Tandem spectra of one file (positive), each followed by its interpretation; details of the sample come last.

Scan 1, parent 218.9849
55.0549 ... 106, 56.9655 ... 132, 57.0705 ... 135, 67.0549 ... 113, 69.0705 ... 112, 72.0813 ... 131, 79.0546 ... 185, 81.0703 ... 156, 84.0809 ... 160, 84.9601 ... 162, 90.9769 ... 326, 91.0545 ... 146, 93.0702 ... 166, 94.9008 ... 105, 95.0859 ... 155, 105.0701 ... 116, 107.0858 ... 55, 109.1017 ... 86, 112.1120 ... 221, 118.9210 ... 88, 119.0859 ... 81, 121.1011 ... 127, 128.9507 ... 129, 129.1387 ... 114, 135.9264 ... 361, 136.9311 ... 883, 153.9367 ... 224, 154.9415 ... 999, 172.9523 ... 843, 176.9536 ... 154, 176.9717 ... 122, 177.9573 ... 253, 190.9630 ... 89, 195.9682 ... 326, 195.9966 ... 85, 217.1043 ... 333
Likely inorganic or metal-containing ion. This scan alone may not settle the call. It comes off at 5.9 min.

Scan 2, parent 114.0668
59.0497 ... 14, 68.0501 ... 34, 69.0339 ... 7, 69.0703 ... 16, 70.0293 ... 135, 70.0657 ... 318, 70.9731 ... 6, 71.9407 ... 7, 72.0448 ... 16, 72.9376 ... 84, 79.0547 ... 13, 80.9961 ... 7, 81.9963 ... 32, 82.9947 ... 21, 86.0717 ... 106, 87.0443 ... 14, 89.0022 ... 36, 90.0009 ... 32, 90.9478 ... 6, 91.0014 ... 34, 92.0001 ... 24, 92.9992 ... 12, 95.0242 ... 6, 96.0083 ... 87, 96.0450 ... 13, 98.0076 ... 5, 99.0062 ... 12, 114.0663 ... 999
Composition C4H8N3O+; not identified further. It comes off at 5.9 min.

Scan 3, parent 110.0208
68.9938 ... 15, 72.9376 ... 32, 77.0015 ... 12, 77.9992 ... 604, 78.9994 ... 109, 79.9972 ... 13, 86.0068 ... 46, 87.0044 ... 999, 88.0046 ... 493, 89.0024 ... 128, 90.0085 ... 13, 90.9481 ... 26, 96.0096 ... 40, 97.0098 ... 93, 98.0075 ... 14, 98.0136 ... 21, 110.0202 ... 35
Probably not a sample metabolite as such: magnesium adduct ion, MgC2H4N3O+. This scan alone may not settle the call. It comes off at 5.9 min.

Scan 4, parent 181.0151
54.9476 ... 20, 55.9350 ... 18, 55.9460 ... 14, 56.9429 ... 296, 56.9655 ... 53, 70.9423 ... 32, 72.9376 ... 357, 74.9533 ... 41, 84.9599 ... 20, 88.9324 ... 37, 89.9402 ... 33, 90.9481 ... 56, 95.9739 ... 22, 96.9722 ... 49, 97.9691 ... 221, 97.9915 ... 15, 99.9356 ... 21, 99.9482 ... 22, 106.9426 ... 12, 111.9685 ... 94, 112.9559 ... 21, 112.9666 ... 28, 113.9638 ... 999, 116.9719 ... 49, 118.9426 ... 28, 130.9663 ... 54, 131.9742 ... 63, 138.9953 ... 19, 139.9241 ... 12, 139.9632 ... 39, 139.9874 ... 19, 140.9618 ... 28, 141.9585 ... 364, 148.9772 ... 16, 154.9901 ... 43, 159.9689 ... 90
Likely inorganic or metal-containing ion. It comes off at 6.0 min.

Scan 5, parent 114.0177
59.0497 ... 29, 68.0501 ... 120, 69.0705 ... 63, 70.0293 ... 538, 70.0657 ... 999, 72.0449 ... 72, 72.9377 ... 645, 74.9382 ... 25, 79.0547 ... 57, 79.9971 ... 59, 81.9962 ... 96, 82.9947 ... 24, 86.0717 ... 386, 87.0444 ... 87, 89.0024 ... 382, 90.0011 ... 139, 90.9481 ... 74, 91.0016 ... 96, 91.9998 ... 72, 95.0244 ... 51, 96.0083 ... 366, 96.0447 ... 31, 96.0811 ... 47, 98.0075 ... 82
Likely inorganic or metal-containing ion. This scan alone may not settle the call. It comes off at 6.0 min.

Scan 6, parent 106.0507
53.0393 ... 36, 58.0658 ... 234, 59.0691 ... 19, 60.0451 ... 999 = C2H6NO+ loss of CH2O2, 60.0814 ... 118, 60.9584 ... 83, 61.0113 ... 31, 61.0484 ... 25, 63.9293 ... 123, 64.9278 ... 26, 64.9552 ... 23, 65.0392 ... 21, 65.9260 ... 57, 69.0341 ... 22, 70.0293 ... 23, 70.0657 ... 21, 72.0094 ... 21, 76.0021 ... 12, 79.0547 ... 155, 80.0500 ... 47, 81.0148 ... 42, 85.0072 ... 101, 86.0603 ... 24, 87.0445 ... 87, 88.0397 ... 131 = C3H6NO2+ loss of H2O, 88.0760 ... 11, 89.0426 ... 11, 91.0546 ... 54, 95.0493 ... 23, 96.0449 ... 35, 103.0544 ... 44, 104.0708 ... 31, 104.1073 ... 338, 106.0502 ... 47 = C3H8NO3+ precursor
[M+H]+ of C3H7NO3; best candidate, uncertain: SERINE, NC(CO)C(=O)O. It comes off at 5.9 min.
Structure candidates for C3H7NO3 [M+H]+, most likely first: SERINE, NC(CO)C(=O)O: 60% | other: 40%

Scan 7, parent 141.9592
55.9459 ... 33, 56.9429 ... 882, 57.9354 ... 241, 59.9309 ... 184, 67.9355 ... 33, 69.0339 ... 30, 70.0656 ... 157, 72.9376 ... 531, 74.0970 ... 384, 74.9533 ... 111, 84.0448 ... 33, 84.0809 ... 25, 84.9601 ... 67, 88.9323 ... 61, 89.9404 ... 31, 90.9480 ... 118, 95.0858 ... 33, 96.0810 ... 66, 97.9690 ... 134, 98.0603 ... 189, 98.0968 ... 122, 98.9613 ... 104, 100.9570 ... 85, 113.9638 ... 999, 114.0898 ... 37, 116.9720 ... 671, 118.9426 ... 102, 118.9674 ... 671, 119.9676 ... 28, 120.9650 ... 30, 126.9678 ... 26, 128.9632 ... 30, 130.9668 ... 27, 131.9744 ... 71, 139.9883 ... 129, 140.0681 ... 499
Likely inorganic or metal-containing ion. It comes off at 6.0 min.

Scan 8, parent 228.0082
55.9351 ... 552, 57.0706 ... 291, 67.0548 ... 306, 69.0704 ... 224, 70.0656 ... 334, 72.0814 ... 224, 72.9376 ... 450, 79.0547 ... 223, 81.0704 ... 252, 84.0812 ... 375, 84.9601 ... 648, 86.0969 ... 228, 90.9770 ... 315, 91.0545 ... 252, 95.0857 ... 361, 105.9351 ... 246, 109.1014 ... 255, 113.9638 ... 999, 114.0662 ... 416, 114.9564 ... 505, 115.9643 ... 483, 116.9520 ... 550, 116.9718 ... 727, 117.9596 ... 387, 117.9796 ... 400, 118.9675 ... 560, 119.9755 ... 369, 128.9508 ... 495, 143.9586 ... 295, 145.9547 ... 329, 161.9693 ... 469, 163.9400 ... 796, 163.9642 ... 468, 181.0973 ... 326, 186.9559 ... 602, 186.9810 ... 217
Likely inorganic or metal-containing ion. It comes off at 6.0 min.

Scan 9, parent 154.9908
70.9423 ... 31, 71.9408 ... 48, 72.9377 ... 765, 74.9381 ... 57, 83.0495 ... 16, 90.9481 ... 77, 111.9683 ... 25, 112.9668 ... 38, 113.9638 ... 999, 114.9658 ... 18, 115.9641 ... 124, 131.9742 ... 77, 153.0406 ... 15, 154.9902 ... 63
Likely inorganic or metal-containing ion. It comes off at 5.9 min.

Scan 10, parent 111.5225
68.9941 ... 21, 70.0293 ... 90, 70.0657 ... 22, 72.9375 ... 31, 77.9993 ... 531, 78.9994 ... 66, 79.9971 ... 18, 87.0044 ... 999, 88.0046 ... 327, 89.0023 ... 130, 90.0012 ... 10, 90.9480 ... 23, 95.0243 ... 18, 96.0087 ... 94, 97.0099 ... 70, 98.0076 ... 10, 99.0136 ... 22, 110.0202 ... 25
Unknown. It comes off at 6.0 min.

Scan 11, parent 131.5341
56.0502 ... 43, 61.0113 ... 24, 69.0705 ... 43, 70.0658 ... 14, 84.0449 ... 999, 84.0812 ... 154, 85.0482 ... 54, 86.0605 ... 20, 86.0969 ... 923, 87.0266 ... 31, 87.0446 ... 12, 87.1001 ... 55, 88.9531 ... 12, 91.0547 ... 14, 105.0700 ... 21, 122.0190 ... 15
No confident match or formula. It comes off at 6.0 min.

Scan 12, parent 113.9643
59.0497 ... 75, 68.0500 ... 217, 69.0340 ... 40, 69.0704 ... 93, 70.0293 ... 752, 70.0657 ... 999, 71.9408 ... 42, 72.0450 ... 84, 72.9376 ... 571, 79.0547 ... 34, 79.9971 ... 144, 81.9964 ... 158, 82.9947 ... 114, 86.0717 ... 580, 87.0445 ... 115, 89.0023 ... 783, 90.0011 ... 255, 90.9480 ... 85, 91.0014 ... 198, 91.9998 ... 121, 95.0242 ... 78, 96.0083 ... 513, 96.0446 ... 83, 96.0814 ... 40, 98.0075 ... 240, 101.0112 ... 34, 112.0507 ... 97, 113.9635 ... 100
No confident match or formula. It comes off at 5.9 min.

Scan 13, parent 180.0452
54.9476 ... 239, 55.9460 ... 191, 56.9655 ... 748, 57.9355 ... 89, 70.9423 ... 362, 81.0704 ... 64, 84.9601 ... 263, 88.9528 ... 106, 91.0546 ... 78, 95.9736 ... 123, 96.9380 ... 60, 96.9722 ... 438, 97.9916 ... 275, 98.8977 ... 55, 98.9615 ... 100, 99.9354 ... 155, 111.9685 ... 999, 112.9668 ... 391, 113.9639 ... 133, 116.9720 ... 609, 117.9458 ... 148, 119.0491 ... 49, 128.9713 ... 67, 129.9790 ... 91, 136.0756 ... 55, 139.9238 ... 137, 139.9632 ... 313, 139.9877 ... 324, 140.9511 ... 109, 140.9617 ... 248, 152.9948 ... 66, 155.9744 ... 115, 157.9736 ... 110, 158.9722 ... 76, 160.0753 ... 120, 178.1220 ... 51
Likely inorganic or metal-containing ion. It comes off at 6.0 min.

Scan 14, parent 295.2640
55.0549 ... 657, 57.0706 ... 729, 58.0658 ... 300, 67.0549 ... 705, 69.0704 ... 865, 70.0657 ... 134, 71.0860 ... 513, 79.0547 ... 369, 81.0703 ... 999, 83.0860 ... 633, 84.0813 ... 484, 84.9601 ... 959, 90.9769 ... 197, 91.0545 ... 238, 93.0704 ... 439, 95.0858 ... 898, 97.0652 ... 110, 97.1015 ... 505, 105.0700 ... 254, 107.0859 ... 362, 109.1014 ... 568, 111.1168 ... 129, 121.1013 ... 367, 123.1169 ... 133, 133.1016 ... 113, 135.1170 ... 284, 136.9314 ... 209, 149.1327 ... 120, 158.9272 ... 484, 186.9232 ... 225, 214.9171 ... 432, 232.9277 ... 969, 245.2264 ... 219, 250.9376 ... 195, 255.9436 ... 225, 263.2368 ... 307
Low-mass fragments fit 149.1327 C11H17+, 135.1170 C10H15+, 123.1169 C9H15+, 121.1013 C9H13+, 111.1168 C8H15+, 109.1014 C8H13+, 107.0859 C8H11+, 97.1015 C7H13+, 95.0858 C7H11+, 93.0704 C7H9+, 91.0545 C7H7+, 84.0813 C5H10N+, 83.0860 C6H11+, 81.0703 C6H9+, 79.0547 C6H7+, 71.0860 C5H11+, 70.0657 C4H8N+, 69.0704 C5H9+, 67.0549 C5H7+, 58.0658 C3H8N+, 57.0706 C4H9+, 55.0549 C4H7+. Possible markers: 91.0545 (benzyl or tropylium), 84.0813 (lysine or pipecolate immonium). It comes off at 5.9 min.

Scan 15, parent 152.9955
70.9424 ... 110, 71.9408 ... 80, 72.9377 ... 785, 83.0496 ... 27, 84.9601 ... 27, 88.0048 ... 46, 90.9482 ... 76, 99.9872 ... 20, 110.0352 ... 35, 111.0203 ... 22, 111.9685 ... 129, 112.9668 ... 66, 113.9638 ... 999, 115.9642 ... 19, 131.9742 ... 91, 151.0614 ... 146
Likely inorganic or metal-containing ion. It comes off at 6.0 min.

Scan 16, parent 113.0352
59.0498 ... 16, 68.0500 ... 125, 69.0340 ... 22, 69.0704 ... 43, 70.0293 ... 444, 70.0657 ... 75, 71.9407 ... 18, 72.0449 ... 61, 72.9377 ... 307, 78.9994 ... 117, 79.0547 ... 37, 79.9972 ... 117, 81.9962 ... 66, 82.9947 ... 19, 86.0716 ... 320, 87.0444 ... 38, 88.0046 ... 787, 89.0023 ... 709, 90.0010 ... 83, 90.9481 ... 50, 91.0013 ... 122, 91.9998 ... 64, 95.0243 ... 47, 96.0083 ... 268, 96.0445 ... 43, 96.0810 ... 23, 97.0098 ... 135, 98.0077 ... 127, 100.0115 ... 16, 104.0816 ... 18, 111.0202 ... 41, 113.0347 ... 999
Composition C4H5N2O2+; not identified further. Some main peaks are unassigned, so the spectrum may be mixed. It comes off at 5.9 min.

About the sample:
Organism or sample type: Mus musculus
MS platform: Q Exactive Plus
Treatment: vehicle
Time: 10 days of treatment
Intestine segment position: A
Material: large intestine tissue
Health: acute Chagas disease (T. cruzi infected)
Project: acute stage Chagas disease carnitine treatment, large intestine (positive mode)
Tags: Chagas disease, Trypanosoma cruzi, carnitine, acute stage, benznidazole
